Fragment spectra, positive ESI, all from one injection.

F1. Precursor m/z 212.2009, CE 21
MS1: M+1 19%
140.143, 21.1 C9H18N+ | 154.160, 5.4 C10H20N+ | 212.201, 100.0 precursor
Interpretation: Likely formula C13H25NO ([M+H]+, ion C13H26NO+). RT 24.5 min.

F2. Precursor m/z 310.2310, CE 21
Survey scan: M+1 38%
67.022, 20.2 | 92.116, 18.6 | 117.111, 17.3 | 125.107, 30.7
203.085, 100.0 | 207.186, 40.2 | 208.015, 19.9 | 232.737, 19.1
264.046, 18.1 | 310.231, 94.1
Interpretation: Best ion formula, uncertain: C17H32N3S+. A better scan would help confirm this. Much of the strong signal is not assigned to this ion. RT 24.6 min.

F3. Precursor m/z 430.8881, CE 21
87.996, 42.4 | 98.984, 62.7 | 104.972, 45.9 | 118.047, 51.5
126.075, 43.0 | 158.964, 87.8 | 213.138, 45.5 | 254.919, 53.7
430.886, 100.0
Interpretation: Likely inorganic or metal-containing ion. A better scan would help confirm this. The spectrum may be mixed. RT 24.6 min.

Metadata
Organism or sample type: Homo sapiens; human cytomegalovirus
Acquired on: Thermo Orbitrap Exploris 240
Strain: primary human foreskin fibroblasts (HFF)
Time: 72 hours post infection
Treatment: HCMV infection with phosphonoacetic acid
Material: cultured primary fibroblast cells
Dose: 100 ug/mL
Method: positive mode, reversed phase C18
Data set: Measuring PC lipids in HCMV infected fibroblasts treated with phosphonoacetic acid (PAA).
